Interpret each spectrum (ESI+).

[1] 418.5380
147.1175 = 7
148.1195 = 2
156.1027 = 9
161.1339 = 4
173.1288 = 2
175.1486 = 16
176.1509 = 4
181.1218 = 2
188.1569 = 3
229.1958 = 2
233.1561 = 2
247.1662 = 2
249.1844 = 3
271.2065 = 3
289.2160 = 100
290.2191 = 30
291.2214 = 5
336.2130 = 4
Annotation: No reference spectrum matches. Formula: undetermined. Low-mass fragments fit 156.1027 C8H14NO2+, 147.1175 C11H15+. Eluted at 12.3 min.

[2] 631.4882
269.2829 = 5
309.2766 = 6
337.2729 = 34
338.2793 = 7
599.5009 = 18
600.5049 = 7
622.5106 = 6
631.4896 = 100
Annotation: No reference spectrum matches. Candidate ion formulas, none certain: C39H67O6+ (78% of fragment height). Eluted at 19.2 min.

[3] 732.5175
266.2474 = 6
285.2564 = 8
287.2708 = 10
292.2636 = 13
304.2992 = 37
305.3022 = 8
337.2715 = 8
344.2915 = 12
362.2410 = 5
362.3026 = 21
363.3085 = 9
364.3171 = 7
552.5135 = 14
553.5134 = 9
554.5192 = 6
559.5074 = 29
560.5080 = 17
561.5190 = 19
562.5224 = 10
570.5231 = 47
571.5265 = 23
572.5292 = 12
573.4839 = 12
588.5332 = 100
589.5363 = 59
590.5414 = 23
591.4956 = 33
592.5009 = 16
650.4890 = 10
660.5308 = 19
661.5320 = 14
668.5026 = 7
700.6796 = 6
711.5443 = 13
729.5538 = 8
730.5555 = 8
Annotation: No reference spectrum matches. Candidate ion formulas, none certain: C39H75NO9P+ (93% of fragment height). Eluted at 16.5 min.

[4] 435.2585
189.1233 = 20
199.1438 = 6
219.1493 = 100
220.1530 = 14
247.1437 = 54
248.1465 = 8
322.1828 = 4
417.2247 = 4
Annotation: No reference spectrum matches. Candidate ion formulas, none certain: C22H35N4O5+ (94% of fragment height). Eluted at 3.8 min.

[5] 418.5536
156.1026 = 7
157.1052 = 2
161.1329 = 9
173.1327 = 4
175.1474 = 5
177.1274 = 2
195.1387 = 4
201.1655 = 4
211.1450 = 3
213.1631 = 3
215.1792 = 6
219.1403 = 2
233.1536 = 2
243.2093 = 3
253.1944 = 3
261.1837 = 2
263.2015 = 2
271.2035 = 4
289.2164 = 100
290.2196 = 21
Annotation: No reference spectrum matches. Formula: undetermined. Low-mass fragments fit 161.1329 C12H17+, 156.1026 C8H14NO2+. Eluted at 12.7 min.

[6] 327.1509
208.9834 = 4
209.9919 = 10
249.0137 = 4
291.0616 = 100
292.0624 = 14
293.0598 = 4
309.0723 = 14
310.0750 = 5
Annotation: Ion formula probably C19H23N2OS+. Some main peaks are unassigned, so the spectrum may be mixed. Eluted at 7.2 min.

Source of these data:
Species: Sorangium cellulosum
Instrument: maXis 4G
Study design: Method development for SPL-MS2, a data acquisition approach for LC-MS2 of myxobacterial extracts, compared with standard auto-MS2. Two Sorangium cellulosum strains were grown in several media, and extracts pooled from three biological replicates were measured in technical triplicate, together with medium blanks.
Run details: method: SPL-MS2; medium: A medium; extract: culture extract; strain: So ce38
Study: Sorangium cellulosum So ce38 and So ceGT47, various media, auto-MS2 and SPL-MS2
